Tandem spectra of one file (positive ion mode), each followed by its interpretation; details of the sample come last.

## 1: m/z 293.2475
55.0551 56 C4H7+
67.0551 762 C5H7+
69.0707 82 C5H9+
79.0548 102 C6H7+
81.0706 999 C6H9+
83.0862 69 C6H11+
91.0548 56 C7H7+
93.0705 164 C7H9+
95.0861 936 C7H11+
107.0860 105 C8H11+
109.1016 424 C8H13+
119.0859 63 C9H11+
121.1013 114 C9H13+
123.1171 220 C9H15+
131.0855 84 C10H11+
133.1014 53 C10H13+
135.1171 113 C10H15+
137.1324 105 C10H17+
149.1329 86 C11H17+
151.1481 62 C11H19+
159.1170 103 C12H15+
163.1118 52 C11H15O+
173.1328 79
177.1280 60 C12H17O+
187.1485 59
243.2103 107 C18H27+
261.2215 115 C18H29O+
293.2472 272 C19H33O2+ precursor
ID: A weak lead: FA 18:3 methyl ester, C19H32O2, [M+H]+. Confidence 0.59. Retention time: 5.4 min.

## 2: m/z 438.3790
66.0439 20
84.9603 51
89.0604 999
132.9292 25
133.0860 520
177.1124 59
195.1233 42 C8H19O5+
239.1488 782 C10H23O6+
243.2177 23
257.0586 29
379.2166 107
421.3540 52 C23H49O6+
ID: Ion C23H52NO6+, likely [M+NH4]+ of C23H48O6; structure open. Confidence 0.88. Retention time: 5.8 min.
Candidates for C23H48O6 [M+NH4]+, with the chance of each: 2-[2-[2-[2-(2-tridecoxyethoxy)ethoxy]ethoxy]ethoxy]ethanol, CCCCCCCCCCCCCOCCOCCOCCOCCOCCO 0.13; CCCCCCCCCCCC(C)OCCOCCOCCOCCOCCO (in silico) 0.08; CCCCCCCC(CCCCC)OCCOCCOCCOCCOCCO 0.03; not listed 0.76

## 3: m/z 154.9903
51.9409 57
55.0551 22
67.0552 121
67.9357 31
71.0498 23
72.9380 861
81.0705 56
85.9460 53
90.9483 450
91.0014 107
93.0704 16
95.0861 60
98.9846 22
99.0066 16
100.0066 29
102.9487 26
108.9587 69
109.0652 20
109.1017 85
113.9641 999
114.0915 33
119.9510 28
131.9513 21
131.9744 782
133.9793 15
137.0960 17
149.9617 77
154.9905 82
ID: Likely inorganic or metal-containing ion. Confidence 0.80. Retention time: 5.2 min.

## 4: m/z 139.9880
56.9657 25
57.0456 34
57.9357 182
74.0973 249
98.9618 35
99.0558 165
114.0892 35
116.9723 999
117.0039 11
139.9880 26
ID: Likely inorganic or metal-containing ion. This scan alone may not settle the call. Confidence 0.78. Retention time: 5.1 min.

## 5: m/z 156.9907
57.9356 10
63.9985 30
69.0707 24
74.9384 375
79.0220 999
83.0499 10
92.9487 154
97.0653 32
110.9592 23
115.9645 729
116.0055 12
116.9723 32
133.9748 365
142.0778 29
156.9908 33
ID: Likely inorganic or metal-containing ion. Confidence 0.80. Retention time: 5.1 min.

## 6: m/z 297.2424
55.0188 434 C3H3O+
55.0553 208 C4H7+
57.0708 113 C4H9+
67.0551 442 C5H7+
69.0708 983 C5H9+
79.0550 313 C6H7+
81.0707 517 C6H9+
83.0498 116 C5H7O+
83.0864 502 C6H11+
93.0706 518 C7H9+
95.0862 573 C7H11+
97.0653 121 C6H9O+
97.1019 119 C7H13+
107.0861 364 C8H11+
109.1017 334 C8H13+
111.0809 110 C7H11O+
121.1015 366 C9H13+
123.1171 132 C9H15+
135.0808 104 C9H11O+
135.1169 428 C10H15+
149.0961 109 C10H13O+
149.1326 120 C11H17+
153.1276 958 C10H17O+
233.2263 177 C17H29+
243.2110 135 C18H27+
251.2376 138 C17H31O+
261.2222 229 C18H29O+
279.2321 999 C18H31O2+
ID: Likely the lipid FA 18:2;O (C18H32O3, [M+H]+). Confidence 0.89. Retention time: 5.2 min.

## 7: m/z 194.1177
58.0662 195 C3H8N+
68.9386 14
105.0626 15
107.0497 68 C7H7O+
135.0443 820 C8H7O2+
164.0191 15
183.9143 19
194.1179 999 C11H16NO2+ precursor
ID: Ion C11H16NO2+, likely [M]+ of C11H16NO2; structure open. Confidence 0.88. Retention time: 5.5 min.
Candidates for C11H16NO2 [M]+, with the chance of each: (4-carboxyphenyl)methyl-trimethylazanium, C[N+](C)(C)Cc1ccc(C(=O)O)cc1 0.57; (3-carboxyphenyl)methyl-trimethylazanium, C[N+](C)(C)Cc1cccc(C(=O)O)c1 0.06; not listed 0.37

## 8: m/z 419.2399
56.9656 17
60.0230 10
81.0701 11
95.0860 12
107.0859 11
109.1014 12
111.0444 88 C6H7O2+
135.1169 10
145.1017 13
163.1121 13
177.1413 11
181.1225 57 C11H17O2+
203.1048 141 C11H16NaO2+
207.9785 11
221.1149 22
239.1254 756 C11H20NaO4+
279.0280 11
317.1727 162 C17H26NaO4+
319.1942 430
337.1721 21
337.2051 536
355.2150 163
360.2209 18
373.2268 15
388.4282 9
419.2401 999 C22H36NaO6+ precursor
ID: Ion C22H36NaO6+, likely [M+Na]+ of C22H36O6; structure open. This scan alone may not settle the call. Confidence 0.88. Retention time: 5.0 min.

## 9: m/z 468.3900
86.0468 29
89.0604 999
133.0861 411
177.1119 58
283.1754 659 C12H27O7+
377.8803 45
377.9201 155
377.9668 51
ID: Ion C24H54NO7+, likely [M+NH4]+ of C24H50O7; structure open. Confidence 0.88. Retention time: 5.4 min.
Candidates for C24H50O7 [M+NH4]+, with the chance of each: Hexaethylene glycol monododecyl ether, CCCCCCCCCCCCOCCOCCOCCOCCOCCOCCO 0.09; CCCCCCCCCCC(C)OCCOCCOCCOCCOCCOCCO (in silico) 0.05; CCCCCCCC(CCCC)OCCOCCOCCOCCOCCOCCO 0.04; not listed 0.82

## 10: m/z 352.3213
55.0552 58 C4H7+
57.0707 259 C4H9+
67.0552 599 C5H7+
69.0707 313 C5H9+
71.0863 282 C5H11+
79.0546 61 C6H7+
81.0707 968 C6H9+
83.0862 135 C6H11+
93.0706 60 C7H9+
95.0863 979 C7H11+
97.1019 67 C7H13+
109.1015 492 C8H13+
110.0527 59
111.0812 64 C7H11O+
121.0567 56
123.1170 243 C9H15+
125.9873 57
133.1015 78 C10H13+
135.1172 71 C10H15+
137.1330 82 C10H17+
141.1276 107 C9H17O+
213.1199 62
270.2486 68
279.3363 60
335.2946 999 C22H39O2+
352.3208 840 C22H42NO2+ precursor
ID: Ion C22H42NO2+, likely [M+NH4]+ of C22H38O2; structure open. Class: Fatty Acyls. Confidence 0.90. Retention time: 5.6 min.

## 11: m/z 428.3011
57.0710 32
68.9436 28
81.0706 46 C6H9+
85.0655 31
93.0706 29
95.0862 52 C7H11+
111.0445 367 C6H7O2+
125.0600 57 C7H9O2+
135.1167 139 C10H15+
137.0598 912 C8H9O2+
163.1122 52 C11H15O+
179.1061 48
181.1226 632 C11H17O2+
231.1581 133
231.1778 45
249.1857 54 C16H25O2+
277.1801 999
295.1902 57 C17H27O4+
309.2065 167 C18H29O4+
377.9009 110
377.9420 52
ID: Ion C23H42NO6+, likely [M+NH4]+ of C23H38O6; structure open. Confidence 0.84. Retention time: 5.7 min.

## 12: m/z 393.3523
81.0708 346 C6H9+
93.0706 140 C7H9+
95.0863 578 C7H11+
105.0705 170 C8H9+
107.0862 296 C8H11+
109.1018 257 C8H13+
119.0859 180 C9H11+
121.1017 169 C9H13+
123.1172 75 C9H15+
133.1015 63 C10H13+
135.1175 80 C10H15+
137.1328 189 C10H17+
145.1010 65 C11H13+
147.1172 68 C11H15+
149.1328 242 C11H17+
163.1484 235 C12H19+
175.1487 69 C13H19+
177.1643 135 C13H21+
187.1487 148 C14H19+
201.1649 133 C15H21+
203.1799 80 C15H23+
213.1646 135 C16H21+
215.1793 62 C16H23+
243.2114 76 C18H27+
255.2116 172 C19H27+
377.9131 134
377.9543 97
393.3520 999 C29H45+ precursor
ID: Best ion formula, uncertain: C29H45+. Confidence 0.87. Retention time: 5.7 min.

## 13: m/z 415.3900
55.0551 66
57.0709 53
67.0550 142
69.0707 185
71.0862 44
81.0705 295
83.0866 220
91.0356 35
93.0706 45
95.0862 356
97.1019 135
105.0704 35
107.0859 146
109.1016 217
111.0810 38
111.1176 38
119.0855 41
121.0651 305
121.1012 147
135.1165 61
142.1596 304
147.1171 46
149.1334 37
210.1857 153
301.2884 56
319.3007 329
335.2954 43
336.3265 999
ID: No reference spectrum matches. Ranked ion formulas (unconfirmed): C24H51N2O3+ 0.51. If right, neutral C24H50N2O3, [M+H]+. If C24H51N2O3+: peaks explained: 336.3265 C22H42NO+, 319.3007 C22H39O+, 210.1857 C13H24NO+, 147.1171 C11H15+, 142.1596 C9H20N+, 135.1165 C10H15+, 121.1012 C9H13+, 121.0651 C8H9O+, 119.0855 C9H11+, 109.1016 C8H13+, 107.0859 C8H11+, 97.1019 C7H13+, 95.0862 C7H11+, 93.0706 C7H9+, 83.0866 C6H11+, 81.0705 C6H9+, 71.0862 C5H11+, 69.0707 C5H9+, 67.0550 C5H7+, 57.0709 C4H9+, 55.0551 C4H7+. Retention time: 5.6 min.

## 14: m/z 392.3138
81.0194 988
94.0269 495 C3H5NNaO+
95.0353 67
108.0423 63 C4H7NNaO+
136.0737 61 C6H11NNaO+
149.0236 276
150.0270 88
150.0894 84 C7H13NNaO+
164.1052 102 C8H15NNaO+
178.1209 96 C9H17NNaO+
192.1358 66 C10H19NNaO+
192.9918 64
220.1699 56
221.1754 379
235.1121 48
250.1786 212 C13H25NNaO2+
290.2084 53
366.8717 50
374.3054 201 C22H41NNaO2+
377.8302 178
377.8728 110
392.3147 999 C22H43NNaO3+ precursor
ID: Best ion formula, uncertain: C22H43NNaO3+. Confidence 0.66. Retention time: 5.5 min.

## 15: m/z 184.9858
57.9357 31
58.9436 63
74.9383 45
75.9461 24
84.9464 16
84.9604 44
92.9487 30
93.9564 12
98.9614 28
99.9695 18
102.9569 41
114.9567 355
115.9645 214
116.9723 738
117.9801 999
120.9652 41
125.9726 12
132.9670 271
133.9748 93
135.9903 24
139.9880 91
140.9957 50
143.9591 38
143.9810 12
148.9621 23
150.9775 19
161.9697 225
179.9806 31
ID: Likely inorganic or metal-containing ion. Confidence 0.80. Retention time: 5.3 min.

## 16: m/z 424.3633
83.9852 37
89.0604 999
133.0863 400
239.1488 868 C10H23O6+
306.9325 33
377.8364 52
377.8831 145
377.9245 85
407.3365 65 C22H47O6+
ID: [M+NH4]+ of C22H46O6; probably Laureth-5, CCCCCCCCCCCCOCCOCCOCCOCCOCCO or a near isomer. Confidence 0.75. Retention time: 5.4 min.
Candidates for C22H46O6 [M+NH4]+, with the chance of each: Laureth-5, CCCCCCCCCCCCOCCOCCOCCOCCOCCO 0.24; CCCCCCCCCCC(C)OCCOCCOCCOCCOCCO 0.17; CCCCCCCCCC(CC)OCCOCCOCCOCCOCCO 0.09; CCCCCCCC(CCCC)OCCOCCOCCOCCOCCO 0.04; not listed 0.46

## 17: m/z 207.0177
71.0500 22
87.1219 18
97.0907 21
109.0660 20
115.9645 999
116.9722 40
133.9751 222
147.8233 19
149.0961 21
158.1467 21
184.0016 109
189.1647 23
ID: Likely inorganic or metal-containing ion. Confidence 0.80. Retention time: 5.2 min.

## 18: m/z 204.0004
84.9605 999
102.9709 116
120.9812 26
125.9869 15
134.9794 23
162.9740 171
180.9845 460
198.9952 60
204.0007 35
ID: Likely inorganic or metal-containing ion. Confidence 0.80. Retention time: 5.6 min.

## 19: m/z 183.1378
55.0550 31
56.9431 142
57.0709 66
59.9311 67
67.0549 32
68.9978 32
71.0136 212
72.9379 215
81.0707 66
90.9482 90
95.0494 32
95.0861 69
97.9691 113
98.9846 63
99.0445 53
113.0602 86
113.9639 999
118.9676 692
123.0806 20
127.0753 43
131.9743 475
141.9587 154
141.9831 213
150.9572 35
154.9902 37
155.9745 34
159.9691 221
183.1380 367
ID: Ion C11H19O2+, likely [M+H]+ of C11H18O2; structure open. Some main peaks are unassigned, so the spectrum may be mixed. Retention time: 5.1 min.

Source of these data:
Organism or sample type: Malleastrum horokoke
Acquired on: Q Exactive
Study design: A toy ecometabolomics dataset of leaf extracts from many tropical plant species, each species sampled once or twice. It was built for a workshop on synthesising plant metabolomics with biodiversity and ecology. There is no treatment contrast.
This injection: material: leaves; method: Q Exactive, reverse phase C18, ESI positive; extract: ethyl acetate (100%)
Title: sdiv ecometabolomics toydataset
